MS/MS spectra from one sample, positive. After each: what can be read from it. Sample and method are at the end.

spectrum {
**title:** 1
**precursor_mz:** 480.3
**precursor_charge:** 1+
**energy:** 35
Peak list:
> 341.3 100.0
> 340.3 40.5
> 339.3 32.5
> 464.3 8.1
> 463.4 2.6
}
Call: C23H47NO7P+; most likely C23H46NO7P as [M+H]+. No structure assigned. The call may need more than this one scan. RT = 5063 s

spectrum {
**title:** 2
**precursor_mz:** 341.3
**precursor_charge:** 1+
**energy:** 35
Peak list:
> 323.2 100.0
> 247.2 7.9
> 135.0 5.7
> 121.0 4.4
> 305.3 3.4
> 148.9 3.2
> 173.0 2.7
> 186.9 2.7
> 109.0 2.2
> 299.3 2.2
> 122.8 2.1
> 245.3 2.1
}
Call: Best ion formula, uncertain: C23H33O2+. The call may need more than this one scan. RT = 5154 s

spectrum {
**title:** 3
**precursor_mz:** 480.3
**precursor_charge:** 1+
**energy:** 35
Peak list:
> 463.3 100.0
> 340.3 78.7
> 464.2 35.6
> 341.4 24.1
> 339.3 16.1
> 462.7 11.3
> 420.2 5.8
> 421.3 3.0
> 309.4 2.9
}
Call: Best ion formula, uncertain: C23H47NO7P+. The call may need more than this one scan. RT = 5146 s

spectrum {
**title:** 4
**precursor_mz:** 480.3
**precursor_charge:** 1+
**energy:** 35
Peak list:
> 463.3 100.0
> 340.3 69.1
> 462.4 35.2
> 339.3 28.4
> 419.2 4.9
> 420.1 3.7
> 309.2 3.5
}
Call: Best ion formula, uncertain: C23H47NO7P+. The call may need more than this one scan. RT = 5132 s

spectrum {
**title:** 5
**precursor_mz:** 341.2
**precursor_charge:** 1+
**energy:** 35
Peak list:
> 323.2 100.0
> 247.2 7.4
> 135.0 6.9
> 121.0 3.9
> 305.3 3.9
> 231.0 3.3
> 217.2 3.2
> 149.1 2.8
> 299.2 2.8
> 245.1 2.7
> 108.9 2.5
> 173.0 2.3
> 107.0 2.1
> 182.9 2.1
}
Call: Best ion formula, uncertain: C23H33O2+. The call may need more than this one scan. RT = 5087 s

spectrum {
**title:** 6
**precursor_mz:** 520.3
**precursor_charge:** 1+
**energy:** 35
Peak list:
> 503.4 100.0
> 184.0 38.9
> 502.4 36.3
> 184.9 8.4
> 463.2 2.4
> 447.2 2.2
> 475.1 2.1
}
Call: Best ion formula, uncertain: C26H51NO7P+. The call may need more than this one scan. RT = 5115 s

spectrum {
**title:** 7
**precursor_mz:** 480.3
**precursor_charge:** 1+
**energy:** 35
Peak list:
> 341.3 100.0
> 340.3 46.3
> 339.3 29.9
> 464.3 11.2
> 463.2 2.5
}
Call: C23H47NO7P+; most likely C23H46NO7P as [M+H]+. No structure assigned. The call may need more than this one scan. RT = 5058 s

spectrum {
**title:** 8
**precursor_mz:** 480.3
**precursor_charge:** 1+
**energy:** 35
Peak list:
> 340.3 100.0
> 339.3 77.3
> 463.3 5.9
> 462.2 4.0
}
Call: Best ion formula, uncertain: C23H47NO7P+. The call may need more than this one scan. RT = 5083 s

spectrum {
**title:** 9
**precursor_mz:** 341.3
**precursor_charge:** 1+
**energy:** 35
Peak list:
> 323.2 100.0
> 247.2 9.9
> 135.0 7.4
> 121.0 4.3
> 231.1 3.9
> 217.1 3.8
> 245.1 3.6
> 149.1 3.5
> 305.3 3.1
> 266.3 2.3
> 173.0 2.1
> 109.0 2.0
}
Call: Best ion formula, uncertain: C23H33O2+. The call may need more than this one scan. RT = 5058 s

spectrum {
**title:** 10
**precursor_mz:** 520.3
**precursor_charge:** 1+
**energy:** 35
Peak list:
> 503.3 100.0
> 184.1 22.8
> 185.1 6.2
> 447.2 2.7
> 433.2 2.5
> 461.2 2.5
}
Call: Best ion formula, uncertain: C26H51NO7P+. The call may need more than this one scan. RT = 5106 s

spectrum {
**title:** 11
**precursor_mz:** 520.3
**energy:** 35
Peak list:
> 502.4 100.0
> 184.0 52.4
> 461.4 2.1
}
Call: Best ion formula, uncertain: C26H51NO7P+. The call may need more than this one scan. RT = 5063 s

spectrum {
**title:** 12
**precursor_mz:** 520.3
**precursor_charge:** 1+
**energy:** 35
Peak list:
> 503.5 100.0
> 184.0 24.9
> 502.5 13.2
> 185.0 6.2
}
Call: Best ion formula, uncertain: C26H51NO7P+. The call may need more than this one scan. RT = 5137 s

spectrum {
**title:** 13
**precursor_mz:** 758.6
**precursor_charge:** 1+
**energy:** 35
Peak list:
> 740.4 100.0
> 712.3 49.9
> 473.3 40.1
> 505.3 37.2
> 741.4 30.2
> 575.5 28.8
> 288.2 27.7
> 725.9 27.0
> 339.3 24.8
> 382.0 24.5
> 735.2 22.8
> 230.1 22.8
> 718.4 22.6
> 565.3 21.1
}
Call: Best ion formula, uncertain: C42H81NO8P+. The call may need more than this one scan. RT = 5122 s

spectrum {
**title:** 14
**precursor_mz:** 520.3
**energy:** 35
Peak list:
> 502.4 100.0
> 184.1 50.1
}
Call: Best ion formula, uncertain: C26H51NO7P+. The call may need more than this one scan. RT = 5069 s

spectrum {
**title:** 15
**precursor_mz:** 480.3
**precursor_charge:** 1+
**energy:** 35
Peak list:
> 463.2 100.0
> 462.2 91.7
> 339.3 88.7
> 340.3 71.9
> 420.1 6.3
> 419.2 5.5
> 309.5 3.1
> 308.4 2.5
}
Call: Best ion formula, uncertain: C23H47NO7P+. The call may need more than this one scan. RT = 5137 s

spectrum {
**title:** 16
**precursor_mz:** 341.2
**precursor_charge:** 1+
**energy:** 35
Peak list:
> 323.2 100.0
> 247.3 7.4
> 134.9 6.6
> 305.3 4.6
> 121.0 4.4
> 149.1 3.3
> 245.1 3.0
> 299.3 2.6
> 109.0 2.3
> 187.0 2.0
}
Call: Best ion formula, uncertain: C23H33O2+. The call may need more than this one scan. RT = 5158 s

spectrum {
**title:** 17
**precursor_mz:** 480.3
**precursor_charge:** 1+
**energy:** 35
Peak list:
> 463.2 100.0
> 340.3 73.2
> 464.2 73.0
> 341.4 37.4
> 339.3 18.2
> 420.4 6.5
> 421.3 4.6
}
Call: Best ion formula, uncertain: C23H47NO7P+. The call may need more than this one scan. RT = 5151 s

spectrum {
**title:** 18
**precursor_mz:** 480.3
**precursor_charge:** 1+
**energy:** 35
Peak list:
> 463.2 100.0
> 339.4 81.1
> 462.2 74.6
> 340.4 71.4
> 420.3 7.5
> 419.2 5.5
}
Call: Best ion formula, uncertain: C23H47NO7P+. The call may need more than this one scan. RT = 5157 s

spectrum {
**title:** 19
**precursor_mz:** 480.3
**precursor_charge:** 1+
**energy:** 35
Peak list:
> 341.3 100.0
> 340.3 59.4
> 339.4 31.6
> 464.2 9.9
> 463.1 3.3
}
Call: Best ion formula, uncertain: C23H47NO7P+. The call may need more than this one scan. RT = 5068 s

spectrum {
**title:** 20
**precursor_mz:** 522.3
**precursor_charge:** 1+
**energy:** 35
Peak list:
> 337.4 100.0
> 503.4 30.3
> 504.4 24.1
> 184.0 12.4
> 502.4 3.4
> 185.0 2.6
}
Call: Best ion formula, uncertain: C24H45NO9P+. The call may need more than this one scan. RT = 5103 s

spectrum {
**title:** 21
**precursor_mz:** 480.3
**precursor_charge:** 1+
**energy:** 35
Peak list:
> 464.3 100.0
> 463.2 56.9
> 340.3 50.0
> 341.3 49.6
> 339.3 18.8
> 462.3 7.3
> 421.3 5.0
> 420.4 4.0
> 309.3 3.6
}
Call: Best ion formula, uncertain: C23H47NO7P+. The call may need more than this one scan. RT = 5142 s

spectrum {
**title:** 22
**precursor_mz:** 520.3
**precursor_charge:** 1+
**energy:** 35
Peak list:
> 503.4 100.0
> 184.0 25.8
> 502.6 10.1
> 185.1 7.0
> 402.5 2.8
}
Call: Best ion formula, uncertain: C26H51NO7P+. The call may need more than this one scan. RT = 5111 s

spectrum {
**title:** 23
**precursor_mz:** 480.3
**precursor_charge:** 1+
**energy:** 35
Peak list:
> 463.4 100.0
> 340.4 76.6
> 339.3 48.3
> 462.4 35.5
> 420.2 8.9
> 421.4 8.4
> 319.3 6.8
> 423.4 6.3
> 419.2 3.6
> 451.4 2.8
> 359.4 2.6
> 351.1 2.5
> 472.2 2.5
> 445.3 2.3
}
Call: Best ion formula, uncertain: C23H47NO7P+. The call may need more than this one scan. RT = 5129 s

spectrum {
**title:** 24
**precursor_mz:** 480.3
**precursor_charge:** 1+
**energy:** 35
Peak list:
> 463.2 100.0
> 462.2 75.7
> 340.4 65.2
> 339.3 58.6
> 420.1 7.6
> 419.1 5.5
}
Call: Best ion formula, uncertain: C23H47NO7P+. The call may need more than this one scan. RT = 5161 s

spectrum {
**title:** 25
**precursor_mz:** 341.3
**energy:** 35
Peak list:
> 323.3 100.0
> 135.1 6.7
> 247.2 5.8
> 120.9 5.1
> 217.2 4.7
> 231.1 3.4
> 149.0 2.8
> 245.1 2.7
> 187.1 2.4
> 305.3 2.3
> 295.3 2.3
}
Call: Best ion formula, uncertain: C23H33O2+. The call may need more than this one scan. RT = 5054 s

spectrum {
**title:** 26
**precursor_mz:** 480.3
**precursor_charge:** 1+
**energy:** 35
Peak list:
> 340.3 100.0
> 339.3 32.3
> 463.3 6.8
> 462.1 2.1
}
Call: C23H47NO7P+; most likely C23H46NO7P as [M+H]+. No structure assigned. The call may need more than this one scan. RT = 5087 s

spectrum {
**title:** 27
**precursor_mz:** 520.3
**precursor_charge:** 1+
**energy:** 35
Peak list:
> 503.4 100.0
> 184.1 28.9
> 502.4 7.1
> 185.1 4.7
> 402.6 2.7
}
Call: Best ion formula, uncertain: C26H51NO7P+. The call may need more than this one scan. RT = 5146 s

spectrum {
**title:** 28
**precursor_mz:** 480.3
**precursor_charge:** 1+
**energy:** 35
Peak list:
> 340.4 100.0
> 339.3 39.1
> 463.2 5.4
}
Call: Best ion formula, uncertain: C23H47NO7P+. The call may need more than this one scan. RT = 5053 s

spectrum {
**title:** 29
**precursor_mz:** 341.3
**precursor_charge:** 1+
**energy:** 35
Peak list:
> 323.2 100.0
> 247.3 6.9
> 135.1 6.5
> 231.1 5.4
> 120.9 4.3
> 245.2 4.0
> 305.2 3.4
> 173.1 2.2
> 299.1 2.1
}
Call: Best ion formula, uncertain: C23H33O2+. The call may need more than this one scan. RT = 5115 s

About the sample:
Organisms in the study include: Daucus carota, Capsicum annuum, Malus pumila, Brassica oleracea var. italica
MS platform: LTQ-FT (Thermo Fisher Scientific)
Sample: tissue: peeled fruit; organism: Citrus unshiu; isolate: KDRI2022_SE62_KP010
Project: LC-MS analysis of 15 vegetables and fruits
